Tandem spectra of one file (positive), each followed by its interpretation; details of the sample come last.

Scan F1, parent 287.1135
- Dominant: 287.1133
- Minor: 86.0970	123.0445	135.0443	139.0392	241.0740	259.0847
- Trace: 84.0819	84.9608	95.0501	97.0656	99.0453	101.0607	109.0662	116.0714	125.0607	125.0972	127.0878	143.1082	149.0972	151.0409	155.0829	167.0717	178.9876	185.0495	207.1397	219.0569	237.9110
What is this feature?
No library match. Tentative formulas, best first: C14H15N4O3+ (34% of fragment height). Mass differences fit C6H10O5 to 125.0607. By mass alone: 139.0392 C7H7O3+, 123.0445 C7H7O2+, 86.0970 C5H12N+. RT 1.5 min.

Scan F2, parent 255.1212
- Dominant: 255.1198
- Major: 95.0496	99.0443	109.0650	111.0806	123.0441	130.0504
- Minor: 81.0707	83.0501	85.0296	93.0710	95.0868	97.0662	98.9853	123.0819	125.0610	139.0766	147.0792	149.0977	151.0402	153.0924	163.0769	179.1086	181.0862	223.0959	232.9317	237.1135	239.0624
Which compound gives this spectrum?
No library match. No formula scored well. Mass differences fit CH4O to 223.0959. By mass alone: 123.0441 C7H7O2+, 111.0806 C7H11O+, 109.0650 C7H9O+, 99.0443 C5H7O2+, 95.0496 C6H7O+. RT 1.5 min.

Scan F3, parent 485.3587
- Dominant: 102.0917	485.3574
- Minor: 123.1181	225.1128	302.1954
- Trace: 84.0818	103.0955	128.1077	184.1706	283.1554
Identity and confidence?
[M+H]+ of C26H48N2O6, probably CC1(C)CC(OC(=O)CCC(=O)OC2CC(C)(C)N(CCO)C(C)(C)C2)CC(C)(C)N1CCO. Class: Piperidines. Estimated probability 0.72. RT 1.5 min.
Peaks: 485.3574: precursor; 302.1954: C15H28NO5+; 225.1128: C12H17O4+; 102.0917: C5H12NO+; 84.0818: C5H10N+ tetrahydropyridinium (piperidine type)
Candidates for C26H48N2O6 [M+H]+, with the chance of each: 72% CC1(C)CC(OC(=O)CCC(=O)OC2CC(C)(C)N(CCO)C(C)(C)C2)CC(C)(C)N1CCO; 4% CCON1C(C)(C)CC(OC(=O)CCC(=O)OC2CC(C)(C)N(OCC)C(C)(C)C2)CC1(C)C; 24% none of these

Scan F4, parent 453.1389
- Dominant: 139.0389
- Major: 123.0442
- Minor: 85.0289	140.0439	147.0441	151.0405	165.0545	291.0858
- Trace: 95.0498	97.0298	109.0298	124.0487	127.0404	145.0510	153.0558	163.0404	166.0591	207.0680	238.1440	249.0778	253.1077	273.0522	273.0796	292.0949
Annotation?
[M+H]+ of C21H24O11; a weak lead is Catechin 7-O-glucopyranoside, OCC1OC(Oc2cc(O)c3c(c2)OC(c2ccc(O)c(O)c2)C(O)C3)C(O)C(O)C1O or something close to it. Estimated probability 0.50. RT 1.5 min.
Peaks: 291.0858: C15H15O6+; 165.0545: C9H9O3+; 147.0441: C9H7O2+; 139.0389: C7H7O3+; 123.0442: C7H7O2+; 85.0289: C4H5O2+
Candidates for C21H24O11 [M+H]+, with the chance of each: 50% Catechin 7-O-glucopyranoside, OCC1OC(Oc2cc(O)c3c(c2)OC(c2ccc(O)c(O)c2)C(O)C3)C(O)C(O)C1O; 17% Catechin-5-O-glucoside, OCC1OC(Oc2cc(O)cc3c2CC(O)C(c2ccc(O)c(O)c2)O3)C(O)C(O)C1O; 7% Catechin 4'-O-glucopyranoside, OCC1OC(Oc2ccc(C3Oc4cc(O)cc(O)c4CC3O)cc2O)C(O)C(O)C1O; 5% Catechin 3'-glucoside, OCC1OC(Oc2cc(C3Oc4cc(O)cc(O)c4CC3O)ccc2O)C(O)C(O)C1O; 21% none of these

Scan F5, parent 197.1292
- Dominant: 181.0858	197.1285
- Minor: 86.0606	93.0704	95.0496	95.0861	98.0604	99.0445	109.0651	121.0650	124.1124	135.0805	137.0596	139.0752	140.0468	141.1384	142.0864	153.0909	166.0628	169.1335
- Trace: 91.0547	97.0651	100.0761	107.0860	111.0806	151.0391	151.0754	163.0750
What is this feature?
Ion formula probably C10H17N2O2+. Estimated probability 0.83. RT 1.5 min.
Peaks: 197.1285: precursor; 169.1335: C9H17N2O+; 153.0909: C9H13O2+; 151.0754: C9H11O2+; 142.0864: C7H12NO2+; 141.1384: C8H17N2+; 139.0752: C8H11O2+; 137.0596: C8H9O2+; 135.0805: C9H11O+; 124.1124: C8H14N+; 121.0650: C8H9O+; 111.0806: C7H11O+; 109.0651: C7H9O+; 107.0860: C8H11+; 100.0761: C5H10NO+; 99.0445: C5H7O2+; 98.0604: C5H8NO+; 97.0651: C6H9O+; 95.0861: C7H11+; 95.0496: C6H7O+; 93.0704: C7H9+; 91.0547: C7H7+; 86.0606: C4H8NO+

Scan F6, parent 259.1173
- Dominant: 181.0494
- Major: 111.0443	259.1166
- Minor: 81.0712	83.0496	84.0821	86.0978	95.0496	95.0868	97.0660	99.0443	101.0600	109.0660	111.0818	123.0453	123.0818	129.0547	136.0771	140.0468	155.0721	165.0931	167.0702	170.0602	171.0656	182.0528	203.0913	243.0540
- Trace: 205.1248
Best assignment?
Likely formula C12H18O6 ([M+H]+, ion C12H19O6+). Estimated probability 0.73. RT 1.5 min.
Peaks: 259.1166: precursor; 203.0913: C9H15O5+; 181.0494: C9H9O4+; 171.0656: C8H11O4+; 167.0702: C9H11O3+; 129.0547: C6H9O3+; 111.0443: C6H7O2+; 101.0600: C5H9O2+; 99.0443: C5H7O2+; 95.0496: C6H7O+; 83.0496: C5H7O+
Candidates for C12H18O6 [M+H]+, with the chance of each: 44% bis(oxiran-2-ylmethyl) hexanedioate, O=C(CCCCC(=O)OCC1CO1)OCC1CO1; 56% none of these

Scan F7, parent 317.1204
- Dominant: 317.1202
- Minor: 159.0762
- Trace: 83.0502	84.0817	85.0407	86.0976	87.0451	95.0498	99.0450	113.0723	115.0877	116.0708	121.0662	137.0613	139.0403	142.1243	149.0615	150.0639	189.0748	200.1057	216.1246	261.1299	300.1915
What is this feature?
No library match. No formula scored well. By mass alone: 159.0762 C6H11N2O3+, 116.0708 C5H10NO2+. RT 1.6 min.

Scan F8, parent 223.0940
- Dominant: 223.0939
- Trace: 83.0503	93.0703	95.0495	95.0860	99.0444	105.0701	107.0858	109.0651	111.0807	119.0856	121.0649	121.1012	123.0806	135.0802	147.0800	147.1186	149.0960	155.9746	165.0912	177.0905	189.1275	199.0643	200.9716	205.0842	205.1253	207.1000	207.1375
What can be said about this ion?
Ion formula probably C10H16NaO4+. Estimated probability 0.69. RT 1.6 min.
Peaks: 223.0939: precursor; 205.0842: C10H14NaO3+; 165.0912: C10H13O2+; 149.0960: C10H13O+; 147.0800: C10H11O+; 135.0802: C9H11O+; 121.1012: C9H13+; 121.0649: C8H9O+; 119.0856: C9H11+; 111.0807: C7H11O+; 109.0651: C7H9O+; 107.0858: C8H11+; 105.0701: C8H9+; 99.0444: C5H7O2+; 95.0860: C7H11+; 95.0495: C6H7O+; 93.0703: C7H9+

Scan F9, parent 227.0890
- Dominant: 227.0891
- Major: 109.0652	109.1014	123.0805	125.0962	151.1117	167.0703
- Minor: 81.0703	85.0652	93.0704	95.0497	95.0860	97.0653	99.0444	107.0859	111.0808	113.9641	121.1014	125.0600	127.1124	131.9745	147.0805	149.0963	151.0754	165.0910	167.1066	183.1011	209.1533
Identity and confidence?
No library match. No formula scored well. By mass alone: 111.0808 C7H11O+, 99.0444 C5H7O2+, 97.0653 C6H9O+, 95.0860 C7H11+, 85.0652 C5H9O+, 81.0703 C6H9+. RT 1.6 min.

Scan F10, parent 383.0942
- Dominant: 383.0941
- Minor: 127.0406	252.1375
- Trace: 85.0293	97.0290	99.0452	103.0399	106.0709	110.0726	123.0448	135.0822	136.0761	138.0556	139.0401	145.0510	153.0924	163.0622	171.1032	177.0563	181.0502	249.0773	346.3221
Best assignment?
Composition C15H20NaO10+; not identified further. This scan alone may not settle the call. RT 1.6 min.

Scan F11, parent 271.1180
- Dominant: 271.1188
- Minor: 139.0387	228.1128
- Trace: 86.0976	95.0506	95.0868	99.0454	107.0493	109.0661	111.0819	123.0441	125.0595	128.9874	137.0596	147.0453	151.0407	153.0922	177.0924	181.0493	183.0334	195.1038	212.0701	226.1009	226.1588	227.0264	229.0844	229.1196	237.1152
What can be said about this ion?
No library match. No formula scored well. Mass differences fit HNCO to 228.1128, C6H10O4 to 125.0595, C6H10O5 to 109.0661, C6H8O6 to 95.0868. By mass alone: 139.0387 C7H7O3+, 125.0595 C7H9O2+, 123.0441 C7H7O2+, 107.0493 C7H7O+. RT 1.6 min.

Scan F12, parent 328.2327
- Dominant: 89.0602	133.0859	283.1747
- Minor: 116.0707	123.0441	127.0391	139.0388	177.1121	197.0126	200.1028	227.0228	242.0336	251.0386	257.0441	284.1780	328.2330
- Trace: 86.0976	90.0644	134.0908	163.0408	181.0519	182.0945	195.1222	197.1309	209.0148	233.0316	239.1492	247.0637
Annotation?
[M+NH4]+ of C14H30O7; best candidate, uncertain: CCOCCOCCOCCOCCOCCOCCO. Class: Organooxygen compounds. Estimated probability 0.59. RT 1.7 min.
Peaks: 328.2330: precursor; 283.1747: C12H27O7+; 239.1492: C10H23O6+; 195.1222: C8H19O5+; 177.1121: C8H17O4+; 139.0388: C7H7O3+; 133.0859: C6H13O3+; 127.0391: C6H7O3+; 123.0441: C7H7O2+; 89.0602: C4H9O2+
Candidates for C14H30O7 [M+NH4]+, with the chance of each: 59% CCOCCOCCOCCOCCOCCOCCO; 41% none of these

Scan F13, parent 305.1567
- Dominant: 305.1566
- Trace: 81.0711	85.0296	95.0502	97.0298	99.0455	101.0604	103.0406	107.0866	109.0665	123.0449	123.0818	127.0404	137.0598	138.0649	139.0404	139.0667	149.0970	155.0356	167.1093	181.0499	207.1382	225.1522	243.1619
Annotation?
Composition C12H26NaO7+; not identified further. Another ion of the same compound would help confirm this. RT 1.7 min.

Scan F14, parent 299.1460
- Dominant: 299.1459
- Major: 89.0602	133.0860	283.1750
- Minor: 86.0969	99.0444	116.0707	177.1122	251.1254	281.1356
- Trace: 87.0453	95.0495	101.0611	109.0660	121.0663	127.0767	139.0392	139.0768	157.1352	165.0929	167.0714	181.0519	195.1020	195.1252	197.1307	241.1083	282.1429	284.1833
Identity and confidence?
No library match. No formula scored well. Mass differences fit H2O to 281.1356. By mass alone: 133.0860 C6H13O3+, 116.0707 C5H10NO2+, 99.0444 C5H7O2+, 95.0495 C6H7O+, 89.0602 C4H9O2+, 86.0969 C5H12N+. RT 1.7 min.

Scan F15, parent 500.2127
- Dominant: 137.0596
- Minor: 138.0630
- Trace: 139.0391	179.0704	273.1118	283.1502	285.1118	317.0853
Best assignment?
[M+NH4]+ of C23H30O11; a weak lead is COc1cc(C(CO)C(O)c2ccc(OC3OC(CO)C(O)C(O)C3O)c(OC)c2)ccc1O or something close to it. Estimated probability 0.51. RT 1.7 min.
Peaks: 137.0596: C8H9O2+
Candidates for C23H30O11 [M+NH4]+, with the chance of each: 12% Hovetrichoside A, COc1cc(C(CO)C(OC2OC(CO)C(O)C(O)C2O)c2ccc(O)c(OC)c2)ccc1O; 11% COc1cc(C(CO)C(O)c2ccc(OC3OC(CO)C(O)C(O)C3O)c(OC)c2)ccc1O; 77% none of these

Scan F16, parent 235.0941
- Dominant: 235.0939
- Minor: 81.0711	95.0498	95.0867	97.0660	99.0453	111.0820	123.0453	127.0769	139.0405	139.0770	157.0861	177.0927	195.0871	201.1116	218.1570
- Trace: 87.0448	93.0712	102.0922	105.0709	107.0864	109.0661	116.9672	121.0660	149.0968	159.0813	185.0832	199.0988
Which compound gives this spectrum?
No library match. No formula scored well. By mass alone: 157.0861 C8H13O3+, 95.0498 C6H7O+. RT 1.7 min.

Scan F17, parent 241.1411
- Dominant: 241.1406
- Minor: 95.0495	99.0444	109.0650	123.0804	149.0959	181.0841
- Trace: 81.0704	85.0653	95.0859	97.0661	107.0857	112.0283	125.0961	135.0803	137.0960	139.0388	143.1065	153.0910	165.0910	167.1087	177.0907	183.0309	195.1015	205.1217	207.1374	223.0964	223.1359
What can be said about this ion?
Ion formula probably C11H22NaO4+. This scan alone may not settle the call. Estimated probability 0.80. RT 1.7 min.
Peaks: 241.1406: precursor; 181.0841: C8H14NaO3+; 153.0910: C9H13O2+; 149.0959: C10H13O+; 143.1065: C8H15O2+; 137.0960: C9H13O+; 135.0803: C9H11O+; 109.0650: C7H9O+; 107.0857: C8H11+; 99.0444: C5H7O2+; 95.0859: C7H11+; 95.0495: C6H7O+; 85.0653: C5H9O+; 81.0704: C6H9+

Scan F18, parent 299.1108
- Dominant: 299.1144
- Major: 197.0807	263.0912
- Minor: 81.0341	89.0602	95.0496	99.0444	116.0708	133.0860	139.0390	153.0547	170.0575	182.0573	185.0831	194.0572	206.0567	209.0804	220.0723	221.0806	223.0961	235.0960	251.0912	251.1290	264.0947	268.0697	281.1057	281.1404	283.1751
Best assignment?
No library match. No formula scored well. Mass differences fit CH5N to 268.0697, 2 H2O to 263.0912, CH2O2 + H2O to 235.0960. By mass alone: 153.0547 C8H9O3+, 139.0390 C7H7O3+, 133.0860 C6H13O3+, 116.0708 C5H10NO2+, 99.0444 C5H7O2+, 95.0496 C6H7O+, 89.0602 C4H9O2+, 81.0341 C5H5O+. RT 1.8 min.

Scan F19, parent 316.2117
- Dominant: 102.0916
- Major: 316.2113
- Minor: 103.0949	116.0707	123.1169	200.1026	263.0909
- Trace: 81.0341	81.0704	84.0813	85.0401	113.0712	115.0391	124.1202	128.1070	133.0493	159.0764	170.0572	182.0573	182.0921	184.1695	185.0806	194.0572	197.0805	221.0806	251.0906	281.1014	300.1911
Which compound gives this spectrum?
Likely formula C16H29NO5 ([M+H]+, ion C16H30NO5+). Estimated probability 0.85. RT 1.8 min.
Peaks: 316.2113: precursor; 123.1169: C9H15+; 116.0707: C5H10NO2+; 115.0391: C5H7O3+; 102.0916: C5H12NO+; 81.0704: C6H9+
Candidates for C16H29NO5 [M+H]+, with the chance of each: 13% COC(=O)CCC(=O)OCCN1C(C)(C)CC(O)CC1(C)C; 87% none of these

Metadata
Listed for the study as a whole: Homo sapiens, environmental samples
Instrument: Orbitrap (Q-Exactive)
Study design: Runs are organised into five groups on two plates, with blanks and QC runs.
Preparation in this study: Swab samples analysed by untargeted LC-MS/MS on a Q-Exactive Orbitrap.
This injection: material: swab
